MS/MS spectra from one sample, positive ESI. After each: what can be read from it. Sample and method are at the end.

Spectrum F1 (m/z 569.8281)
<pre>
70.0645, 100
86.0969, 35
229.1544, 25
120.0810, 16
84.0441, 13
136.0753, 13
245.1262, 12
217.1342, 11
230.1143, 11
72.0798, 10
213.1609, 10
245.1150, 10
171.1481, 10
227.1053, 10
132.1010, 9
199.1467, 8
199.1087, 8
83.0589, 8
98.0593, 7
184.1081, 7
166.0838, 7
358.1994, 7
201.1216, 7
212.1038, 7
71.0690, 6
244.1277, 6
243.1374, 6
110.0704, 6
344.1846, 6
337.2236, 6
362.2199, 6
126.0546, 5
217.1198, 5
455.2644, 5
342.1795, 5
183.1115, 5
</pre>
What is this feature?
Low-mass fragments fit 120.0810 C8H10N+, 86.0969 C5H12N+, 84.0441 C4H6NO+, 70.0645 C4H8N+. RT = 10.4 min

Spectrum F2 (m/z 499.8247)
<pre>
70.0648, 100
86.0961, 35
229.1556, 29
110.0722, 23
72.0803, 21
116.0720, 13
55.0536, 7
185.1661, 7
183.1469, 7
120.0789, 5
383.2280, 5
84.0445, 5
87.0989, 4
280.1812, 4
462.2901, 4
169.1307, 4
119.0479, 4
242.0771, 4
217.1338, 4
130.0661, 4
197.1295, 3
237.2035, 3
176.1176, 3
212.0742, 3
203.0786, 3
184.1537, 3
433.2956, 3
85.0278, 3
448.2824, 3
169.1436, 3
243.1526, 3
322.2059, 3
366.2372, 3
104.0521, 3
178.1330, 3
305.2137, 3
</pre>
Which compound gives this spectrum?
Low-mass fragments fit 86.0961 C5H12N+, 72.0803 C4H10N+, 70.0648 C4H8N+, 55.0536 C4H7+. RT = 10.4 min

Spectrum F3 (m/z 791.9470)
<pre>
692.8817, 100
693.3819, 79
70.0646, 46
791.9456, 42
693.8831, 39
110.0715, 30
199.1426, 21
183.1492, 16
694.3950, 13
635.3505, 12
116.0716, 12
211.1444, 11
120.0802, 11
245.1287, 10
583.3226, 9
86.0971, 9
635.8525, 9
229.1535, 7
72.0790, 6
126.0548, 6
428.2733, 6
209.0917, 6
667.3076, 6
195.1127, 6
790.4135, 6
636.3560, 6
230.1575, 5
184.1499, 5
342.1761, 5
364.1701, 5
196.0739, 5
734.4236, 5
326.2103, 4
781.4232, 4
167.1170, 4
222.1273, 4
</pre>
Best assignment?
Low-mass fragments fit 120.0802 C8H10N+, 110.0715 C5H8N3+, 86.0971 C5H12N+, 70.0646 C4H8N+. RT = 10.4 min

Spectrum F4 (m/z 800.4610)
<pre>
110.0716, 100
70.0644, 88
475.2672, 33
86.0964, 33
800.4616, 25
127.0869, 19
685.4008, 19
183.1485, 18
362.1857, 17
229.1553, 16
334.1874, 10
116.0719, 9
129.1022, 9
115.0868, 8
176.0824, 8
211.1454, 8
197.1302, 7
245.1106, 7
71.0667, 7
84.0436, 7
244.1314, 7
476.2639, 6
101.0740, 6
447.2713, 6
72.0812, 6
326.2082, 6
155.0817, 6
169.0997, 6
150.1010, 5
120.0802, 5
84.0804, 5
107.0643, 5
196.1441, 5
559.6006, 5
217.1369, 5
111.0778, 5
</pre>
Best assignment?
Low-mass fragments fit 155.0817 C7H11N2O2+, 129.1022 C6H13N2O+, 127.0869 C6H11N2O+, 120.0802 C8H10N+, 115.0868 C5H11N2O+, 86.0964 C5H12N+, 84.0804 C5H10N+, 72.0812 C4H10N+. RT = 10.4 min

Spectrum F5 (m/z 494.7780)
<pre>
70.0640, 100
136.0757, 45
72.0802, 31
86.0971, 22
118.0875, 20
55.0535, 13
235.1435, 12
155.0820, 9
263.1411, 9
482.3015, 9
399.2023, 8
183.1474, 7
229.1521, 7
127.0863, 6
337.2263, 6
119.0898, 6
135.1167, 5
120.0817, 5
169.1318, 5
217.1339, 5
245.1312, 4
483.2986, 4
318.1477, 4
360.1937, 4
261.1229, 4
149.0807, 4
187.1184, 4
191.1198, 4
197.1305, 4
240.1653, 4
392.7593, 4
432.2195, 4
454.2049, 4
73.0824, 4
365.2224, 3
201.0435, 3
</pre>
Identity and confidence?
Low-mass fragments fit 155.0820 C7H11N2O2+, 136.0757 C8H10NO+, 135.1167 C10H15+, 86.0971 C5H12N+, 72.0802 C4H10N+. RT = 10.4 min

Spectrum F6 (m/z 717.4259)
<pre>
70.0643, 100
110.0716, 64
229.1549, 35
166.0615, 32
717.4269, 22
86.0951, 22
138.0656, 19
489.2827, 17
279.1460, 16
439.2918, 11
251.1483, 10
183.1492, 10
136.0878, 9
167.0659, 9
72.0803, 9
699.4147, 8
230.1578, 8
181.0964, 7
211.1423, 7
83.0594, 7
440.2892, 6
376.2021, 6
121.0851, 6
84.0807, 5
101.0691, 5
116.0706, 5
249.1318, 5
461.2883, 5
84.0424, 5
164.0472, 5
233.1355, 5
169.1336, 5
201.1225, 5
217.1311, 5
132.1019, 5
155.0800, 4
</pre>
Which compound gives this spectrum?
Likely formula C35H56N8O8 ([M+H]+, ion C35H57N8O8+). This scan alone may not settle the call. RT = 10.4 min.
Assigned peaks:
70.0643 = C4H8N+
72.0803 = C4H10N+
84.0807 = C5H10N+
110.0716 = C5H8N3+
116.0706 = C5H10NO2+
121.0851 = C5H13O3+
132.1019 = C6H14NO2+
136.0878 = C7H10N3+
138.0656 = C6H8N3O+
166.0615 = C7H8N3O2+
169.1336 = C9H17N2O+
183.1492 = C10H19N2O+
229.1549 = C11H21N2O3+
233.1355 = C7H17N6O3+
251.1483 = C11H23O6+
279.1460 = C13H19N4O3+
376.2021 = C23H26N3O2+
489.2827 = C24H37N6O5+
717.4269 = C35H57N8O8+ (precursor)

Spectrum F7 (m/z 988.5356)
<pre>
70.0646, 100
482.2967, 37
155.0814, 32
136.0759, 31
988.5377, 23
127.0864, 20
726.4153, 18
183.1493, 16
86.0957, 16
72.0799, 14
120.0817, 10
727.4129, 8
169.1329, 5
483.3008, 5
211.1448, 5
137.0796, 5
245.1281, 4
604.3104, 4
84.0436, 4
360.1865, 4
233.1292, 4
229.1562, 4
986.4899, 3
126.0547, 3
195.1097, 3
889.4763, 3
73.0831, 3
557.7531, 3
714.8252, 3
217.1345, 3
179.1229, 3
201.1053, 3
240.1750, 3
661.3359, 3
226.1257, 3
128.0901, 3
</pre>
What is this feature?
Low-mass fragments fit 136.0759 C8H10NO+, 86.0957 C5H12N+, 70.0646 C4H8N+. RT = 10.4 min

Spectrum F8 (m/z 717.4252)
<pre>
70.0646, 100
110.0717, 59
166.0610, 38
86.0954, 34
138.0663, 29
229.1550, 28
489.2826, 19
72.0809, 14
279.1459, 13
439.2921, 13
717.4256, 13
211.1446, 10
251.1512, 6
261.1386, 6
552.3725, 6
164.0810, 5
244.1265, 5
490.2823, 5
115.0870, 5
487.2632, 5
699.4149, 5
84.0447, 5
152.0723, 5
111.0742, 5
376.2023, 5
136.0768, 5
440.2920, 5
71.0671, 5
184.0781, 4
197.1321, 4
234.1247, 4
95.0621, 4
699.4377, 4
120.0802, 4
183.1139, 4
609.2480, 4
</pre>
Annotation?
Likely formula C35H56N8O8 ([M+H]+, ion C35H57N8O8+). RT = 10.4 min.
Assigned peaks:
70.0646 = C4H8N+
72.0809 = C4H10N+
84.0447 = C4H6NO+
110.0717 = C5H8N3+
115.0870 = C5H11N2O+
120.0802 = C8H10N+
136.0768 = C8H10NO+
138.0663 = C6H8N3O+
166.0610 = C7H8N3O2+
197.1321 = C15H17+
211.1446 = C11H19N2O2+
229.1550 = C11H21N2O3+
234.1247 = C12H16N3O2+
244.1265 = C5H18N5O6+
251.1512 = C12H19N4O2+
261.1386 = C18H17N2+
279.1459 = C13H19N4O3+
376.2023 = C23H26N3O2+
440.2920 = C26H38N3O3+
487.2632 = C19H35N8O7+
489.2826 = C24H37N6O5+
490.2823 = C27H40NO7+
552.3725 = C23H50N7O8+
717.4256 = C35H57N8O8+ (precursor)

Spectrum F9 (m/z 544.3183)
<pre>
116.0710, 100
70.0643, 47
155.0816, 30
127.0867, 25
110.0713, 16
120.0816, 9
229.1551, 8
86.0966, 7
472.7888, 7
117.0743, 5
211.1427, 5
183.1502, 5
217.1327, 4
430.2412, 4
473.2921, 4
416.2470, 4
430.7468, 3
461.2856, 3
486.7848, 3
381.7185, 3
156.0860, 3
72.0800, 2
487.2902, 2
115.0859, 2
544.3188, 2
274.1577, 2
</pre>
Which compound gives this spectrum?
Low-mass fragments fit 155.0816 C7H11N2O2+, 127.0867 C6H11N2O+, 120.0816 C8H10N+, 116.0710 C5H10NO2+, 110.0713 C5H8N3+, 86.0966 C5H12N+. RT = 10.4 min

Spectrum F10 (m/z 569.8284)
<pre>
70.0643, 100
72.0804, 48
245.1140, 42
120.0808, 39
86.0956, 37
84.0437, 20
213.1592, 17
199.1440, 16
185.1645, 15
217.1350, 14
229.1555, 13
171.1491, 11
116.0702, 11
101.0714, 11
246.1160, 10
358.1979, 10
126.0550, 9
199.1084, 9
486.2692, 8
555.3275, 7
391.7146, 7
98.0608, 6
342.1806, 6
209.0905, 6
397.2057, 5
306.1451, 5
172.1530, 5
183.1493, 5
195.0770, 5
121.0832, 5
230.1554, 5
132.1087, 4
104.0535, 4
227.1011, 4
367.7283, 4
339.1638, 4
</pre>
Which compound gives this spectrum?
Low-mass fragments fit 126.0550 C6H8NO2+, 120.0808 C8H10N+, 116.0702 C5H10NO2+, 101.0714 C4H9N2O+, 98.0608 C5H8NO+, 72.0804 C4H10N+. RT = 10.4 min

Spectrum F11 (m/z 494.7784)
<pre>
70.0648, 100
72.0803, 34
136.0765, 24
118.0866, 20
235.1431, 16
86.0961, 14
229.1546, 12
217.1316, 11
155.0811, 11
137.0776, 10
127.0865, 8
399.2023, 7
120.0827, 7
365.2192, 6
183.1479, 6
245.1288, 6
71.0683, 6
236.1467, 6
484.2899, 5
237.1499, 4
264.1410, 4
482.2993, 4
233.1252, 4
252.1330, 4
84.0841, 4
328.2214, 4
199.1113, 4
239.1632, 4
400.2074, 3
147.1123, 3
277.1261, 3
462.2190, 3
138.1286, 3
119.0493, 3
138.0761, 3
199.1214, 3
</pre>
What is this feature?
Low-mass fragments fit 136.0765 C8H10NO+, 118.0866 C5H12NO2+, 86.0961 C5H12N+, 72.0803 C4H10N+, 70.0648 C4H8N+. RT = 10.4 min

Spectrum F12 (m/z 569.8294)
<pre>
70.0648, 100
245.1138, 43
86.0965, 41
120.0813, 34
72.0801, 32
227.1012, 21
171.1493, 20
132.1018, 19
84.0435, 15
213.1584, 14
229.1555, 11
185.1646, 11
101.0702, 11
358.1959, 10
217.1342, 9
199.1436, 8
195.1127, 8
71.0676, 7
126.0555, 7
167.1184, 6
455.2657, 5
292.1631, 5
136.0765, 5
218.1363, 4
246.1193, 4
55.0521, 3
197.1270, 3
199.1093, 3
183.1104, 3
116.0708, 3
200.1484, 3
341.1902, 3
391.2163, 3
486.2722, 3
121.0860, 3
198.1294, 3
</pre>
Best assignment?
Low-mass fragments fit 171.1493 C9H19N2O+, 167.1184 C9H15N2O+, 126.0555 C6H8NO2+, 120.0813 C8H10N+, 86.0965 C5H12N+, 72.0801 C4H10N+, 70.0648 C4H8N+. RT = 10.4 min

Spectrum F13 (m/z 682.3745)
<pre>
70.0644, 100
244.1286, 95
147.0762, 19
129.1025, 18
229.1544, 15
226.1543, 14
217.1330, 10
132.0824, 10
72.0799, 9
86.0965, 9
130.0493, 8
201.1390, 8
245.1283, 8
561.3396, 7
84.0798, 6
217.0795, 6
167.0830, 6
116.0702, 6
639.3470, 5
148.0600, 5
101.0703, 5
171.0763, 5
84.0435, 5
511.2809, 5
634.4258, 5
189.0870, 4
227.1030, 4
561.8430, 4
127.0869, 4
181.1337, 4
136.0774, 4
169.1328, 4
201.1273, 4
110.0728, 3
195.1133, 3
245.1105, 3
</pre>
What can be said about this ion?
Low-mass fragments fit 147.0762 C5H11N2O3+, 130.0493 C5H8NO3+, 129.1025 C6H13N2O+, 116.0702 C5H10NO2+, 101.0703 C4H9N2O+, 86.0965 C5H12N+. RT = 10.4 min

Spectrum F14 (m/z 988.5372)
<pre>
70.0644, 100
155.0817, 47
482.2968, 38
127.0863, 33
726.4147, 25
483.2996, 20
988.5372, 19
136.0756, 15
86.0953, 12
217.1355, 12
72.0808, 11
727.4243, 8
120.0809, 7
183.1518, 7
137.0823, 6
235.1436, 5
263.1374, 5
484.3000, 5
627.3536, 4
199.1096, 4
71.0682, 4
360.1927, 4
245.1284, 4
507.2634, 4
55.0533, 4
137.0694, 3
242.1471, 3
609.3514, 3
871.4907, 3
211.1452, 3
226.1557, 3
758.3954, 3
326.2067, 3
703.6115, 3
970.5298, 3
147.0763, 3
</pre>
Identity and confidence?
Low-mass fragments fit 155.0817 C7H11N2O2+, 137.0823 C6H9N4+, 120.0809 C8H10N+, 72.0808 C4H10N+, 70.0644 C4H8N+. RT = 10.4 min

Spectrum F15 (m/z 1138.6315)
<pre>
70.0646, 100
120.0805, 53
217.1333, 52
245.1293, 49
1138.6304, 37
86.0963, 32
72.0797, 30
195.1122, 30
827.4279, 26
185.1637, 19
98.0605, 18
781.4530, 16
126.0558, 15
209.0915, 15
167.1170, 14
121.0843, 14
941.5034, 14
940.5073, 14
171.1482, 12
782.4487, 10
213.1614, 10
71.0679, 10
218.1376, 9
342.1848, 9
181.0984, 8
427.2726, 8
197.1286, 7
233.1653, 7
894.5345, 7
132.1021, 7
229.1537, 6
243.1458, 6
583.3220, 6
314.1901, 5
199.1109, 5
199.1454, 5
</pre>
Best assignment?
Low-mass fragments fit 132.1021 C6H14NO2+, 126.0558 C6H8NO2+, 120.0805 C8H10N+, 98.0605 C5H8NO+, 86.0963 C5H12N+, 70.0646 C4H8N+. RT = 10.4 min

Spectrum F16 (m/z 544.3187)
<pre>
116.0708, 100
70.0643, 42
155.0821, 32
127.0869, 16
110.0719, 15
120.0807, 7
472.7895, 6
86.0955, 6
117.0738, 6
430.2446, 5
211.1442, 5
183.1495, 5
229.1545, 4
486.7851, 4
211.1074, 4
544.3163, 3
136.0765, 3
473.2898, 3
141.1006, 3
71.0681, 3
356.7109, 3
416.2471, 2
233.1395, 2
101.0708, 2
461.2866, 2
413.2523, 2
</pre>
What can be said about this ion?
Low-mass fragments fit 155.0821 C7H11N2O2+, 127.0869 C6H11N2O+, 120.0807 C8H10N+, 116.0708 C5H10NO2+. RT = 10.4 min

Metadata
Species: Pseudomonas aeruginosa
MS platform: timsTOF Pro
Study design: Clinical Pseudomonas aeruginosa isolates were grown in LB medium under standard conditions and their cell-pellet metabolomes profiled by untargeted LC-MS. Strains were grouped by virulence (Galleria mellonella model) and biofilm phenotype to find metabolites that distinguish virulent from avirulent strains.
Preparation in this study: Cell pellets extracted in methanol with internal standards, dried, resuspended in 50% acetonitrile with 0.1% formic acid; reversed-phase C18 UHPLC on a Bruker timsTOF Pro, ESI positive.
Sample metadata: method: reversed-phase C18 LC-MS, ESI positive, timsTOF Pro; time: grown to OD600 about 2; medium: LB medium; extract: methanol; material: bacterial cell pellet; strain: isolate F2166
Dataset: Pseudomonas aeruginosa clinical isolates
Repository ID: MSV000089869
